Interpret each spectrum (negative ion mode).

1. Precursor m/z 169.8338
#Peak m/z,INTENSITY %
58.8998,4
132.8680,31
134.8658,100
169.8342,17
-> Likely inorganic or metal-containing ion. This scan alone may not settle the call. Confidence 0.78. Eluted at 1127 s. CE 77.

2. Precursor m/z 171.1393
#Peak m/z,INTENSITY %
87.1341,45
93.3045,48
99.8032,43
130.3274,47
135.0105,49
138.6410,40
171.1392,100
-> Ion formula C10H19O2-; adduct and structure open. This scan alone may not settle the call. Much of the strong signal is not assigned to this ion. The spectrum may be mixed. Eluted at 1127 s. CE 77.

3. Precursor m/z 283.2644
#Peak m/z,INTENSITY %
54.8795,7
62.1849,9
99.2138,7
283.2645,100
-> Ion formula C18H35O2-; adduct and structure open. This scan alone may not settle the call. Eluted at 1130 s. CE 77.

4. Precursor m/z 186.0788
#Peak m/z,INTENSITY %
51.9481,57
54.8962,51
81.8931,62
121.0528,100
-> Ion formula C9H8N5-; adduct and structure open. This scan alone may not settle the call. Much of the strong signal is not assigned to this ion. Eluted at 1130 s. CE 77.

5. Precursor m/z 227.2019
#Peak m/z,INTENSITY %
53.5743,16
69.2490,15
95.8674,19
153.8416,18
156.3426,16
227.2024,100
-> Tentative composition C14H27O2-. This scan alone may not settle the call. Eluted at 1129 s. CE 77.

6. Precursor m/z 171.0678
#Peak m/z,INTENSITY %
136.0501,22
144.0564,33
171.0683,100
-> Ion C9H7N4-, likely [M-H]- of C9H8N4; structure open. This scan alone may not settle the call. Confidence 0.84. The spectrum may be mixed. Eluted at 1129 s. CE 77.
Annotated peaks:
m/z 144.0564 C8H6N3-
m/z 171.0683 C9H7N4- (precursor)

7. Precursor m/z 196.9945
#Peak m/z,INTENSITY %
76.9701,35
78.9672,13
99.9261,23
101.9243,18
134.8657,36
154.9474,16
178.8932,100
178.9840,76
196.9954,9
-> Likely inorganic or metal-containing ion. Confidence 0.80. The spectrum may be mixed. Eluted at 1128 s. CE 77.

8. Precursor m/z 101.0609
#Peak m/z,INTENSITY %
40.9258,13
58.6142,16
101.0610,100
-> Ion formula C5H9O2-; adduct and structure open. This scan alone may not settle the call. Eluted at 1129 s. CE 77.

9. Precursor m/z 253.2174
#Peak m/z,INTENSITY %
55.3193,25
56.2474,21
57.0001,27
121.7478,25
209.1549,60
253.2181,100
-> Ion formula C16H29O2-; adduct and structure open. This scan alone may not settle the call. Eluted at 1130 s. CE 77.

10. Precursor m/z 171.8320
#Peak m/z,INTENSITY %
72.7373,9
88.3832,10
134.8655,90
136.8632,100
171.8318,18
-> Likely inorganic or metal-containing ion. This scan alone may not settle the call. Confidence 0.78. Eluted at 1128 s. CE 77.

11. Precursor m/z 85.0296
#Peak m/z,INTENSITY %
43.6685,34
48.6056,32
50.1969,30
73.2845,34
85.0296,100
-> Tentative composition C4H5O2-. This scan alone may not settle the call. Much of the strong signal is not assigned to this ion. Eluted at 1131 s. CE 77.

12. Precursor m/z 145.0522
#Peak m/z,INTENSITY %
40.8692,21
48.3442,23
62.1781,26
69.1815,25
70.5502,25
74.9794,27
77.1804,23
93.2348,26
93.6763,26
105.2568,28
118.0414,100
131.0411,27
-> Ion C7H5N4-, likely [M-H]- of C7H6N4; structure open. Much of the strong signal is not assigned to this ion. Eluted at 1127 s. CE 77.

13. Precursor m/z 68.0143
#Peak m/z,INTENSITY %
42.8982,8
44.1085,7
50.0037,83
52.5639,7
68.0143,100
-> Ion C3H2NO-, likely [M-H]- of C3H3NO; structure open. This scan alone may not settle the call. Confidence 0.85. Eluted at 1131 s. CE 77.
Annotated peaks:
m/z 50.0037 C3N-
m/z 68.0143 C3H2NO- (precursor)

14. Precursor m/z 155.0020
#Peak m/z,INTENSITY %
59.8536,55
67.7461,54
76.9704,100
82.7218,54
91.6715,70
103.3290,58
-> Ion formula C3H7O5S-; adduct and structure open. This scan alone may not settle the call. Eluted at 1130 s. CE 77.

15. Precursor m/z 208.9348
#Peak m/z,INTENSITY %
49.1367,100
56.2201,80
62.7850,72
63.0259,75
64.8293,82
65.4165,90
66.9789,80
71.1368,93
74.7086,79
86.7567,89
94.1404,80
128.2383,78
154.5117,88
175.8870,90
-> Tentative composition C2H6ClO5S2-. This ion alone may not settle the call. Much of the strong signal is not assigned to this ion. Eluted at 1130 s. CE 77.

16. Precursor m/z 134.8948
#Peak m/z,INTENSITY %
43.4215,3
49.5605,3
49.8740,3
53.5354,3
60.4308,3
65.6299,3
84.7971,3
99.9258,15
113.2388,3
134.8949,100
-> Likely inorganic or metal-containing ion. This scan alone may not settle the call. Confidence 0.78. The spectrum may be mixed. Eluted at 1129 s. CE 77.

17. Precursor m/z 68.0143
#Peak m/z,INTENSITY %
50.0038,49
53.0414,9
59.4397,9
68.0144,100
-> Ion C3H2NO-, likely [M-H]- of C3H3NO; structure open. Confidence 0.89. Eluted at 1127 s. CE 77.
Annotated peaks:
m/z 50.0038 C3N-
m/z 68.0144 C3H2NO- (precursor)

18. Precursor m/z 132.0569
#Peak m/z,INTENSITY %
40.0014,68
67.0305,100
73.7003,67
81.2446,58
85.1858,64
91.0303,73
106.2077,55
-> Ion C7H6N3-, likely [M-H]- of C7H7N3; structure open. Much of the strong signal is not assigned to this ion. Eluted at 1127 s. CE 77.

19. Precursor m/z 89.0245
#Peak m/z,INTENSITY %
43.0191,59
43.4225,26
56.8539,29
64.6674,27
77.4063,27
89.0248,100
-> Ion formula C3H5O3-; adduct and structure open. This scan alone may not settle the call. Eluted at 1129 s. CE 77.

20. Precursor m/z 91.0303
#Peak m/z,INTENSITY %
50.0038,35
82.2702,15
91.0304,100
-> Ion C5H3N2-, likely [M-H]- of C5H4N2; structure open. This scan alone may not settle the call. Confidence 0.88. Eluted at 1130 s. CE 77.
Annotated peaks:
m/z 50.0038 C3N-
m/z 91.0304 C5H3N2- (precursor)
Ranked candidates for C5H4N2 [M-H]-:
0.39 Pyrrole-2-carbonitrile, N#Cc1ccc[nH]1
0.09 1H-pyrrole-3-carbonitrile, N#Cc1cc[nH]c1
0.04 4-isocyanobuta-1,3-dien-1-imine, [C-]#[N+]C=CC=C=N
0.48 other

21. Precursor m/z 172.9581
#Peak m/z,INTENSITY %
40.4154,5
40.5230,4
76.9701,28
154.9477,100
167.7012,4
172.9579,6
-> Tentative composition C2H5O5S2-. This scan alone may not settle the call. Confidence 0.87. Eluted at 1127 s. CE 77.
Annotated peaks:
m/z 76.9701 CHO2S-
m/z 154.9477 C2H3O4S2-
m/z 172.9579 C2H5O5S2- (precursor)

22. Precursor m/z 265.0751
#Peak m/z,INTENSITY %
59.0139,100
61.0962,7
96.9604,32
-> Ion formula C10H17O6S-; adduct and structure open. This scan alone may not settle the call. Confidence 0.91. Eluted at 1127 s. CE 77.
Annotated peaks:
m/z 59.0139 C2H3O2-
m/z 96.9604 HO4S-

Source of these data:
Sample origin: Escherichia coli
Mass spectrometer: Thermo Orbitrap Exploris 240
Time: 2 h
Strain: clinical isolate
Treatment: untreated growth control
Material: bacterial cell pellet
Study: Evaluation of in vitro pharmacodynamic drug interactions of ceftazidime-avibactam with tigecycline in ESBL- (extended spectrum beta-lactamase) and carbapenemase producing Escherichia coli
